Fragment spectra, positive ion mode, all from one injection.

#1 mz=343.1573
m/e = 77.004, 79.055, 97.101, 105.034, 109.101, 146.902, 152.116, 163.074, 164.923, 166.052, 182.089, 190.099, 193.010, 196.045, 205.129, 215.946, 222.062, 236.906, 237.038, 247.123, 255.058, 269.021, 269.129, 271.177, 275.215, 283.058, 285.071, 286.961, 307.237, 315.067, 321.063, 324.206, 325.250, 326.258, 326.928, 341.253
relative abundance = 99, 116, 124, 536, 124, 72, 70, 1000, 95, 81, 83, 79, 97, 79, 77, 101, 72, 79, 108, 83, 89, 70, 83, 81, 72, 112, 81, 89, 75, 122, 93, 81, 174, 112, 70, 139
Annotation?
Ion formula C20H23O5+; adduct and structure open. This scan alone may not settle the call. Eluted at 4.6 min.

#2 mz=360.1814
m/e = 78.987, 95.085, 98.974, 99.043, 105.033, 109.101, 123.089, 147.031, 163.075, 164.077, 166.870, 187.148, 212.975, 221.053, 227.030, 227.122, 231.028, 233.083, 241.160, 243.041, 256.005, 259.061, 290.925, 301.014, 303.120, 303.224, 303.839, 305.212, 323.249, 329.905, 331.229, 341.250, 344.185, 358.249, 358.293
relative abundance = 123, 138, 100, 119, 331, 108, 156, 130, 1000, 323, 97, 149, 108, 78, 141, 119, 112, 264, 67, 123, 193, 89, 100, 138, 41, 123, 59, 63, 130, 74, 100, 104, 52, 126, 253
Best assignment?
Ion formula probably C20H26NO5+. Much of the strong signal is not assigned to this ion. Eluted at 4.6 min.

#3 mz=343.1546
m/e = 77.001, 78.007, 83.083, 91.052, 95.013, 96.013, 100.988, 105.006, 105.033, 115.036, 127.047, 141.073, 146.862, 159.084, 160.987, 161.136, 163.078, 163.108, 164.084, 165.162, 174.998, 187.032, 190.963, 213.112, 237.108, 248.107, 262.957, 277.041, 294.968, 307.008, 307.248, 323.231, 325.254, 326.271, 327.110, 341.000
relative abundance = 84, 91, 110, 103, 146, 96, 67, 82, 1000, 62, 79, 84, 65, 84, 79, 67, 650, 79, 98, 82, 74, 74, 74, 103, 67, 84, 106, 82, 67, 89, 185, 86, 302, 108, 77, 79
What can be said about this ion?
Likely Di(propylene glycol) dibenzoate, CC(COCC(C)OC(=O)c1ccccc1)OC(=O)c1ccccc1 or a close isomer (C20H22O5, [M+H]+). Much of the strong signal is not assigned to this ion. Eluted at 4.6 min.

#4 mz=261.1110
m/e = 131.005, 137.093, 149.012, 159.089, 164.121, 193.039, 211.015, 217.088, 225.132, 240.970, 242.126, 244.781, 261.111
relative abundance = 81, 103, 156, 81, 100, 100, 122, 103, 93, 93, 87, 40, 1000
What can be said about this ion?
Ion formula probably C13H18NaO4+. This scan alone may not settle the call. Eluted at 4.6 min.

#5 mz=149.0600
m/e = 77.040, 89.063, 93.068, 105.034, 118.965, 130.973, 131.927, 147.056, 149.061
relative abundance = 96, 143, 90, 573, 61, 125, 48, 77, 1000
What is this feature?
[M+H]+ of C9H8O2; best candidate, uncertain: Cinnamic acid, O=C(O)C=Cc1ccccc1. Eluted at 4.9 min.

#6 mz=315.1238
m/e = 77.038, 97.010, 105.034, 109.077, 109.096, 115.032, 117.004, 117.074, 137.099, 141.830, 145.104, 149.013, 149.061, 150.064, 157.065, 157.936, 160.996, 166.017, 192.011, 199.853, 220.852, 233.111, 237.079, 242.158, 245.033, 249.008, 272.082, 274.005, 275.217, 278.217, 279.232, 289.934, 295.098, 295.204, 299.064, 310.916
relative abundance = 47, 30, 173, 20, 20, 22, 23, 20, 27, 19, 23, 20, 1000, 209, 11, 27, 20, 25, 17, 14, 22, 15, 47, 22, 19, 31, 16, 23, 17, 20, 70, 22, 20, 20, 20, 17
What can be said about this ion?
[M+H]+ of C18H18O5; a weak lead is Diethylene glycol dibenzoate, O=C(OCCOCCOC(=O)c1ccccc1)c1ccccc1 or something close to it. This scan alone may not settle the call. Estimated probability 0.59. Eluted at 5.0 min.
Possible structures for C18H18O5 [M+H]+ (probability): Diethylene glycol dibenzoate, O=C(OCCOCCOC(=O)c1ccccc1)c1ccccc1 36% | something else 64%
Fragment ions: 77.038 C6H5+ | 105.034 C7H5O+ | 149.061 C9H9O2+

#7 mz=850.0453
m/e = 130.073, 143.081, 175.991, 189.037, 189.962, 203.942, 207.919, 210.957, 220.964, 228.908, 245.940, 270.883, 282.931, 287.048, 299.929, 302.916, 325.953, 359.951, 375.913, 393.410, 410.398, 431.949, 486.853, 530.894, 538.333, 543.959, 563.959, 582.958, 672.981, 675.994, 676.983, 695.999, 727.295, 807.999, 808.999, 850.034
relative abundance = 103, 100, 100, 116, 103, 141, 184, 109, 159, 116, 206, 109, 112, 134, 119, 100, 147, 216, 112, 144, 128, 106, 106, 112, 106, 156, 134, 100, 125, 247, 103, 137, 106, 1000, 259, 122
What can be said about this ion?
Neutral losses: C3H6 to 807.999. Fragments with one fitting formula: 143.081 C6H11N2O2+. Eluted at 5.0 min.

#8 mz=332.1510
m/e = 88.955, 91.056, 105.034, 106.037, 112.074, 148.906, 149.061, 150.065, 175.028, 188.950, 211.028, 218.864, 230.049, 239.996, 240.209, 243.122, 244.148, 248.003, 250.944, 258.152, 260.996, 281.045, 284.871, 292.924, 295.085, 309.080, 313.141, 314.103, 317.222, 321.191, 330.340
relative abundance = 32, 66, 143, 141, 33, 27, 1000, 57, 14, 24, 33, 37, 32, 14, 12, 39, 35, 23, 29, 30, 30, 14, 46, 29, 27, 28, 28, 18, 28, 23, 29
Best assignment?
[M+NH4]+ of C18H18O5: Diethylene glycol dibenzoate, O=C(OCCOCCOC(=O)c1ccccc1)c1ccccc1. Class: Benzene and substituted derivatives. This scan alone may not settle the call. Estimated probability 0.90. Eluted at 5.0 min.
Possible structures for C18H18O5 [M+NH4]+ (probability): Diethylene glycol dibenzoate, O=C(OCCOCCOC(=O)c1ccccc1)c1ccccc1 90% | something else 10%
Fragment ions: 105.034 C7H5O+ benzoyl | 149.061 C9H9O2+ (*CCOC(=O)c1ccccc1)

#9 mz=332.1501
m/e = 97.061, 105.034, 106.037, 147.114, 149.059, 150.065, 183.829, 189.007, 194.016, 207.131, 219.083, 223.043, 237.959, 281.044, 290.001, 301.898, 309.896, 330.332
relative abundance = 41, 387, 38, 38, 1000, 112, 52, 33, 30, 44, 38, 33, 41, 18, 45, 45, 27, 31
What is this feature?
Ion formula C18H22NO5+; adduct and structure open. This scan alone may not settle the call. Estimated probability 0.93. Eluted at 5.0 min.
Fragment ions: 105.034 C7H5O+ | 149.059 C9H9O2+

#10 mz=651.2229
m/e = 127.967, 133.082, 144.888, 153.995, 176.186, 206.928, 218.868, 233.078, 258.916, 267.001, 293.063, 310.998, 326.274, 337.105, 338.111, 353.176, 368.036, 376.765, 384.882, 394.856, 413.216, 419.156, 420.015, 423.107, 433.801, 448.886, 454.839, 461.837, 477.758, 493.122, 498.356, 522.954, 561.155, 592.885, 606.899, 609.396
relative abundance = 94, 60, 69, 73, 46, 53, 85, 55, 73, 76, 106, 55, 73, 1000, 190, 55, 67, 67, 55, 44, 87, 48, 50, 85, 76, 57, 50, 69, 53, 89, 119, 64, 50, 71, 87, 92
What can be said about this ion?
Ion formula probably C36H36NaO10+. Estimated probability 0.54. Eluted at 5.3 min.
Fragment ions: 233.078 C11H14NaO4+ | 293.063 C12H14NaO7+ | 337.105 C18H18NaO5+ | 353.176 C22H25O4+

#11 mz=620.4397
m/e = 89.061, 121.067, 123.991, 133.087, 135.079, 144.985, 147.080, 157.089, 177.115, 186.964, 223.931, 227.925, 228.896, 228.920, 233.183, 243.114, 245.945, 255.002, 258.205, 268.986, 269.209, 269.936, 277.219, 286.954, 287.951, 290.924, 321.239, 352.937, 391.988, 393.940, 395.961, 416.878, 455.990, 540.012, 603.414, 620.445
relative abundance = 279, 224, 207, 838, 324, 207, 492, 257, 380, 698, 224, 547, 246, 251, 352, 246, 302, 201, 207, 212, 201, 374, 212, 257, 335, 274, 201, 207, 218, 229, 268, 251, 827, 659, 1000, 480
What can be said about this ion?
Neutral losses: NH3 to 603.414. Fragments with one fitting formula: 133.087 C6H13O3+. Possible markers: 133.087 (polyethylene glycol unit). Eluted at 5.4 min.

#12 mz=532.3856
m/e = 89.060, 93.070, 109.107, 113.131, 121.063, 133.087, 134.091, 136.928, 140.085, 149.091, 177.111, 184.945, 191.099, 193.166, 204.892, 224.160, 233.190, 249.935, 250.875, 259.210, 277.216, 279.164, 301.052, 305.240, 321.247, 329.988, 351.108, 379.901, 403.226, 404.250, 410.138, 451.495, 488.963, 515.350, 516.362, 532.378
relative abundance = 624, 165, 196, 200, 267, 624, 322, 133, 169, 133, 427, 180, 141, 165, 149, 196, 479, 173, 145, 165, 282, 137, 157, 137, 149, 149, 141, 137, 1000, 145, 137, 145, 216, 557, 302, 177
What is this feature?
Ion formula probably C28H54NO8+. Much of the strong signal is not assigned to this ion. Eluted at 5.4 min.

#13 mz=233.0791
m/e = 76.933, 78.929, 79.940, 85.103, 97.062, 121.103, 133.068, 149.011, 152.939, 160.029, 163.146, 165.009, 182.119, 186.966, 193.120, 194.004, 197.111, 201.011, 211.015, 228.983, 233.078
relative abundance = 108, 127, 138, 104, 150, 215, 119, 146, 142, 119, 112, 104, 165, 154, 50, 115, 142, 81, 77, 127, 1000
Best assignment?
Ion formula probably C11H14NaO4+. This ion alone may not settle the call. Much of the strong signal is not assigned to this ion. Eluted at 5.4 min.

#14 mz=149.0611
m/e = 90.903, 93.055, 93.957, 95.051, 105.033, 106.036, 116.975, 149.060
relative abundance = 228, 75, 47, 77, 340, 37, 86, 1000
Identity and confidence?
Ion formula probably C9H9O2+. This scan alone may not settle the call. Eluted at 5.4 min.

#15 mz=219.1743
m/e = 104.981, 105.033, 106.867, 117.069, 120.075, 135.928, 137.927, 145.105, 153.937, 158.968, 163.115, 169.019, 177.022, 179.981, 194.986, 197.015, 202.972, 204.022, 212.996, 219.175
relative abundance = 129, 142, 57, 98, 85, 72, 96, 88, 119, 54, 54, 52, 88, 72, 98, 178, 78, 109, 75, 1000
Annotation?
Ion formula C15H23O+; adduct and structure open. This scan alone may not settle the call. Eluted at 5.4 min.

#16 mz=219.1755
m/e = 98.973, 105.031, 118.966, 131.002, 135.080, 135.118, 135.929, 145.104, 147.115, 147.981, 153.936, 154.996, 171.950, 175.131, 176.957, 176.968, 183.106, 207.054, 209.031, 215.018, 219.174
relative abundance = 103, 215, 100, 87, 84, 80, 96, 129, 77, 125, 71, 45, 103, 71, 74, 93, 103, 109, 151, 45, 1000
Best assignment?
Ion formula probably C15H23O+. This scan alone may not settle the call. Much of the strong signal is not assigned to this ion. Eluted at 5.5 min.

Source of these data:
Acquired on: maXis
Study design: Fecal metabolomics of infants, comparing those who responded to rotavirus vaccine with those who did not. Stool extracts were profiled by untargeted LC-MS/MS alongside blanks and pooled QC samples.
Run type: blank
Project: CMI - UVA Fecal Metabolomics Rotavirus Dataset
Keywords: CMI, GNPS, Fecal, Metabolomics
